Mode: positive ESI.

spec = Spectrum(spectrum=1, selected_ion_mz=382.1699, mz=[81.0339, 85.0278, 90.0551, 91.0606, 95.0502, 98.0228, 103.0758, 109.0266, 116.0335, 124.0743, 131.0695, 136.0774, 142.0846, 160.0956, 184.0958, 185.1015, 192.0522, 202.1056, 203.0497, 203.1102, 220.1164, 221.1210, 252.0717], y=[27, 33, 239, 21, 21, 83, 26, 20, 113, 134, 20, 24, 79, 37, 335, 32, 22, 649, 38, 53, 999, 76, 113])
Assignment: Precursor loses C6H10O5 to 220.1164, C6H12O6 to 202.1056. [M+H]+ of C15H27NO10; a weak lead is CC(C)(COC1OC(CO)C(O)C(O)C1O)C(O)C(=O)NCCC(=O)O or something close to it. (p = 0.57). It comes off at 0.7 min.
Structure candidates for C15H27NO10 [M+H]+, most likely first: 24% CC(C)(COC1OC(CO)C(O)C(O)C1O)C(O)C(=O)NCCC(=O)O; 76% none of these

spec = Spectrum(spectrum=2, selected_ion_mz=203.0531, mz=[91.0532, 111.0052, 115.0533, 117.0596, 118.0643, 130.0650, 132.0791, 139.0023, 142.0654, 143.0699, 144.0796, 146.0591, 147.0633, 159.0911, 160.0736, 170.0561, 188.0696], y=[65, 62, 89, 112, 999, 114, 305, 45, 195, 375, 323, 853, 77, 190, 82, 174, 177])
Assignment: The ion is C8H11O6+. This scan alone may not settle the call. Some main peaks are unassigned, so the spectrum may be mixed. It comes off at 0.9 min.

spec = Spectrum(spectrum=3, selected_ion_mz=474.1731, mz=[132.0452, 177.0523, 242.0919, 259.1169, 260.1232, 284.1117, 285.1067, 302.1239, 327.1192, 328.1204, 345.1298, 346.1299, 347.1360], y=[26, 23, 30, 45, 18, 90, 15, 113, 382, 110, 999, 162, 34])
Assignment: Precursor loses C5H7NO3 to 345.1298. [M+H]+ of C20H23N7O7, probably Folinic acid, Nc1nc(=O)c2c([nH]1)NCC(CNc1ccc(C(=O)NC(CCC(=O)O)C(=O)O)cc1)N2C=O. (p = 0.75). It comes off at 1.0 min.
Structure candidates for C20H23N7O7 [M+H]+, most likely first: 75% Folinic acid, Nc1nc(=O)c2c([nH]1)NCC(CNc1ccc(C(=O)NC(CCC(=O)O)C(=O)O)cc1)N2C=O; 5% CN1C(=O)c2nc(N)nc(=O)n2CC1CNc1ccc(C(=O)NC(CCC(=O)O)C(=O)O)cc1; 3% 10-Formyltetrahydrofolate, Nc1nc2c(c(=O)[nH]1)NC(CN(C=O)c1ccc(C(=O)NC(CCC(=O)O)C(=O)O)cc1)CN2; 17% none of these

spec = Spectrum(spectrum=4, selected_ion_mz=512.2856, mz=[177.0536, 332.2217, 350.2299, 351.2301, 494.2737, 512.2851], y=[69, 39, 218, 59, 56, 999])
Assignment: Precursor loses H2O to 494.2737, C6H10O5 to 350.2299, C6H12O6 to 332.2217. Ion C26H42NO9+, likely [M+H]+ of C26H41NO9; structure open. (p = 0.78). It comes off at 1.7 min.

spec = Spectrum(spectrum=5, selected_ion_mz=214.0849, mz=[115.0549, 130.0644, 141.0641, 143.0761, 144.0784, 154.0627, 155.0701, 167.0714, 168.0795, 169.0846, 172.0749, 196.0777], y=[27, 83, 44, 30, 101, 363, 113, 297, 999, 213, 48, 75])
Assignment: Precursor loses CH2O2 to 168.0795, C2H4O2 to 154.0627. The ion is C13H12NO2+. This scan alone may not settle the call. (p = 0.98). It comes off at 1.9 min.

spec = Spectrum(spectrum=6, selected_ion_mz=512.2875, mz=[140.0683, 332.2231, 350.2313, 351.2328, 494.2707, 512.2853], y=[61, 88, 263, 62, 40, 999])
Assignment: Precursor loses C6H10O5 to 350.2313, C6H12O6 to 332.2231. Ion C26H42NO9+, likely [M+H]+ of C26H41NO9; structure open. (p = 0.79). It comes off at 2.8 min.

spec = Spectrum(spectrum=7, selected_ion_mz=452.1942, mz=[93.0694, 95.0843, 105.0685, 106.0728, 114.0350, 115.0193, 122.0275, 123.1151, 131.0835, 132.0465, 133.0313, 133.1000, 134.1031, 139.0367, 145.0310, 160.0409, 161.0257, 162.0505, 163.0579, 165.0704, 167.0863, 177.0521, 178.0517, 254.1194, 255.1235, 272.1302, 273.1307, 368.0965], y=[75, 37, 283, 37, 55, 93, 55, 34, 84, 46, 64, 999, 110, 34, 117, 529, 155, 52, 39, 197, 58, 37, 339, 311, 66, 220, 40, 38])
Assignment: Precursor loses C6H12O6 to 272.1302. Best ion formula, uncertain: C19H34NO9S+. (p = 0.69). It comes off at 3.0 min.

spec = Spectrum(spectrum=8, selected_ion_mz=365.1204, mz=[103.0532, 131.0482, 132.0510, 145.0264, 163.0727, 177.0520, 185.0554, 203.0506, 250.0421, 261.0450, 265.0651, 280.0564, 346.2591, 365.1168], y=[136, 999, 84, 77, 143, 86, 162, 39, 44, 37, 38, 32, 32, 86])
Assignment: Precursor loses C6H12O6 to 185.0554. [M+Na]+ of C16H22O8; a weak lead is COc1cc(C=CCOC2OC(CO)C(O)C(O)C2O)ccc1O or something close to it. (p = 0.52). It comes off at 3.1 min.
Structure candidates for C16H22O8 [M+Na]+, most likely first: 52% COc1cc(C=CCOC2OC(CO)C(O)C(O)C2O)ccc1O; 48% none of these

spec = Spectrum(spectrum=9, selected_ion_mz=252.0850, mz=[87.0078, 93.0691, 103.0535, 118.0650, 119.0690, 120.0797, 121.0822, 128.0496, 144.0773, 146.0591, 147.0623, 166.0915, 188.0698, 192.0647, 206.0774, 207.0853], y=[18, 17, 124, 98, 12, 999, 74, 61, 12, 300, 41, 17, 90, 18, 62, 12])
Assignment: [M+H]+ of C12H13NO5; best candidate, uncertain: n-carboxyacetyl-d-phenylalanine, O=C(O)CC(=O)NC(Cc1ccccc1)C(=O)O. (p = 0.52). It comes off at 3.2 min.
Structure candidates for C12H13NO5 [M+H]+, most likely first: 52% n-carboxyacetyl-d-phenylalanine, O=C(O)CC(=O)NC(Cc1ccccc1)C(=O)O; 48% none of these

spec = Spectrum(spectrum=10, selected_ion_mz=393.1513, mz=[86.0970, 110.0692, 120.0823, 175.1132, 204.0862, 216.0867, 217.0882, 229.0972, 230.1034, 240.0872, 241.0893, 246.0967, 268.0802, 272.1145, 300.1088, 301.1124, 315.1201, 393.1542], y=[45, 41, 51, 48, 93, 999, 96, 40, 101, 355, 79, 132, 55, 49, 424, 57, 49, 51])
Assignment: [M+H]+ of C16H20N6O6; best candidate, uncertain: COC(=O)NC(C(=O)OC)C(O)Cc1c(C)nc2n(C)c3nc[nH]c3c(=O)n12. Likely class: Carboxylic acids and derivatives. (p = 0.65). It comes off at 3.3 min.
Structure candidates for C16H20N6O6 [M+H]+, most likely first: 65% COC(=O)NC(C(=O)OC)C(O)Cc1c(C)nc2n(C)c3nc[nH]c3c(=O)n12; 3% COC(=O)NC(CC(O)c1c(C)nc2n(C)c3nc[nH]c3c(=O)n12)C(=O)OC (in silico); 32% none of these

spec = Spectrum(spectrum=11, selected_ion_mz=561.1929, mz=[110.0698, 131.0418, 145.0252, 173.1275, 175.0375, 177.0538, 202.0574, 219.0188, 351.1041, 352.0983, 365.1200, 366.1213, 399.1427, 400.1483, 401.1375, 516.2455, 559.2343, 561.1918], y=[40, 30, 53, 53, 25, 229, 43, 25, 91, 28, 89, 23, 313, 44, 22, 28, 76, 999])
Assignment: Best ion formula, uncertain: C26H34NaO12+. (p = 0.60). It comes off at 3.3 min.

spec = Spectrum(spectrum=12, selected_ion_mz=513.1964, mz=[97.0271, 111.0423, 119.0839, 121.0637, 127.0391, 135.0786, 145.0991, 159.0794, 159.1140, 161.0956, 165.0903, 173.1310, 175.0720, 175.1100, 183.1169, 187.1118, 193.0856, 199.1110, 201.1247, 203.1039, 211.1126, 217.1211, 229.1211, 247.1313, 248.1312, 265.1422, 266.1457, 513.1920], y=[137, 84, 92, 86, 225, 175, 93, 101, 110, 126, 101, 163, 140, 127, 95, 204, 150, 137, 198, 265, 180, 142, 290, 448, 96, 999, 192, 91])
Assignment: Ion C24H33O12+, likely [M+H]+ of C24H32O12; structure open. (p = 0.84). It comes off at 3.4 min.

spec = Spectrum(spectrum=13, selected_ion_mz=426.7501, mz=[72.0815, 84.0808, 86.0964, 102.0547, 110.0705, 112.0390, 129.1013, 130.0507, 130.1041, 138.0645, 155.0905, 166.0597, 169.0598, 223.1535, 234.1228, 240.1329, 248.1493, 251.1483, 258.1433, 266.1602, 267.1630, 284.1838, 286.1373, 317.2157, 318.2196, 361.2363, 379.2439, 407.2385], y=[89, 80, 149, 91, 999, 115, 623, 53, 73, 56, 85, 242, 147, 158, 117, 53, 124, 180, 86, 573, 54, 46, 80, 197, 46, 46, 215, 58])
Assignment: Low-mass fragments fit 112.0390 C5H6NO2+, 102.0547 C4H8NO2+, 86.0964 C5H12N+, 84.0808 C5H10N+, 72.0815 C4H10N+. It comes off at 3.5 min.

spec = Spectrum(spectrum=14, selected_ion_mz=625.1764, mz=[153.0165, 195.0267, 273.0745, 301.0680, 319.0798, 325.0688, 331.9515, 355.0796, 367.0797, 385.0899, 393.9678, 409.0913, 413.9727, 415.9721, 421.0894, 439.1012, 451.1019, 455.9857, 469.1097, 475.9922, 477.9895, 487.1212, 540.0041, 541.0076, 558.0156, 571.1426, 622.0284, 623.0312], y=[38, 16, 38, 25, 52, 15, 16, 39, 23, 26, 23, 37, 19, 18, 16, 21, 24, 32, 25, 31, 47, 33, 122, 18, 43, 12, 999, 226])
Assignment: The ion is C28H33O16+. Some main peaks are unassigned, so the spectrum may be mixed. It comes off at 3.5 min.

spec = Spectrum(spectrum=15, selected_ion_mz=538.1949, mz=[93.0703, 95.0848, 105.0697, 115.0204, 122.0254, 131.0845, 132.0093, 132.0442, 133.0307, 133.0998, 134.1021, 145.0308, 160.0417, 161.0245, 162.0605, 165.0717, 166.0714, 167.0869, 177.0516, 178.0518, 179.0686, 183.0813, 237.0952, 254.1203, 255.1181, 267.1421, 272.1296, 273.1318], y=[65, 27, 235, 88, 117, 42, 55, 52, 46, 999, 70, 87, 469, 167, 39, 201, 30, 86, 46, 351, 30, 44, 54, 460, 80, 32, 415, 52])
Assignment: Best ion formula, uncertain: C25H32NO12+. This scan alone may not settle the call. (p = 0.68). It comes off at 3.5 min.
Structure candidates for C25H31NO12 [M+H]+, most likely first: 35% O=C(OCC1(O)COC(OC2C(Oc3ccc(CCO)cc3)OC(CO)C(O)C2O)C1O)c1cccnc1; 5% O=C(OCC1(O)COC(OC2C(Oc3ccc(CCO)cc3)OC(CO)C(O)C2O)C1O)c1ccccn1; 60% none of these

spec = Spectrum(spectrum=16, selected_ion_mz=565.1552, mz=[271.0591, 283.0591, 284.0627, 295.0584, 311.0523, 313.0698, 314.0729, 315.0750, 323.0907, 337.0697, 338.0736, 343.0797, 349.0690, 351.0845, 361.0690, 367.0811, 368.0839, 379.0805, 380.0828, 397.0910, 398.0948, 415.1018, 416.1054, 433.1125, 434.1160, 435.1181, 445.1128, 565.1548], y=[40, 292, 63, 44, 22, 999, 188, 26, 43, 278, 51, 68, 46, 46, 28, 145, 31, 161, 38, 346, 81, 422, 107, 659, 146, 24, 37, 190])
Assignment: Precursor loses C5H8O4 to 433.1125. [M+H]+ of C26H28O14; a weak lead is O=c1cc(-c2ccc(O)cc2)oc2c(C3OC(CO)C(O)C(O)C3OC3OC(CO)C(O)C3O)c(O)cc(O)c12 or something close to it. (p = 0.52). It comes off at 3.7 min.
Structure candidates for C26H28O14 [M+H]+, most likely first: 10% Isovitexin 2''-O-arabinoside, O=c1cc(-c2ccc(O)cc2)oc2cc(O)c(C3OC(CO)C(O)C(O)C3OC3OCC(O)C(O)C3O)c(O)c12; 6% O=c1cc(-c2ccc(O)cc2)oc2c(C3OC(CO)C(O)C(O)C3OC3OCC(O)C(O)C3O)c(O)cc(O)c12; 4% O=c1cc(-c2ccc(O)cc2)oc2c(C3OC(CO)C(O)C(O)C3OC3OC(CO)C(O)C3O)c(O)cc(O)c12; 80% none of these

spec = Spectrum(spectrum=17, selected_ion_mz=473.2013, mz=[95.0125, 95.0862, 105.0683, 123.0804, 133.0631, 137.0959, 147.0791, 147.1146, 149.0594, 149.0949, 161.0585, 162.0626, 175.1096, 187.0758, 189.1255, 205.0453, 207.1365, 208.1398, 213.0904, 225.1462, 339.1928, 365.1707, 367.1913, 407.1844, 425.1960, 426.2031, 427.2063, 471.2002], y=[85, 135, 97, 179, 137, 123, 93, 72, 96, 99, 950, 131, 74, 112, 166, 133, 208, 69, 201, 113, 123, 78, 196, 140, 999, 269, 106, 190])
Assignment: Best ion formula, uncertain: C22H33O11+. This scan alone may not settle the call. It comes off at 3.7 min.

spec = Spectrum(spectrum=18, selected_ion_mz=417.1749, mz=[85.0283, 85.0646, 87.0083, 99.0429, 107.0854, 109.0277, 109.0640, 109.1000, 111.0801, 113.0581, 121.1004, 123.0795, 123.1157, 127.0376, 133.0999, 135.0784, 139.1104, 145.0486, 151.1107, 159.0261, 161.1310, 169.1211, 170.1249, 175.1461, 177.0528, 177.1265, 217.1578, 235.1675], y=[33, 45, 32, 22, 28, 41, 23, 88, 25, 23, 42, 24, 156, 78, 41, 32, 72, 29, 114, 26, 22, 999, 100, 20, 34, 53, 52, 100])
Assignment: Ion C19H29O10+, likely [M+H]+ of C19H28O10; structure open. This scan alone may not settle the call. (p = 0.75). It comes off at 3.8 min.

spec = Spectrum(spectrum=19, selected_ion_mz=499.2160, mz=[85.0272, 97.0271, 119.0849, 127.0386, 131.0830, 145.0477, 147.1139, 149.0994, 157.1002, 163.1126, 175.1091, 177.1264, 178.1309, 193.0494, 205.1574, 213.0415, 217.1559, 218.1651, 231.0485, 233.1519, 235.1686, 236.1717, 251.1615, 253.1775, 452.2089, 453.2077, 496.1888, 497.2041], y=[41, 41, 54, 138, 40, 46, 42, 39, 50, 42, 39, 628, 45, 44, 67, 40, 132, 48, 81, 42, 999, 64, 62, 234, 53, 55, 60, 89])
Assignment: Best ion formula, uncertain: C24H35O11+. (p = 0.54). It comes off at 3.9 min.

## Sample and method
Source given for the study: food metagenome
Acquired on: maXis
Study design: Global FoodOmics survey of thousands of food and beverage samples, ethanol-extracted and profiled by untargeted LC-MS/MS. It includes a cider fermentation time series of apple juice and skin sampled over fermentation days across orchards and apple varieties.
Extract: ethanol-water
Method: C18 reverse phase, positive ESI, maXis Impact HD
Material: food
Project: GFOP - Food - Plate1-26;28
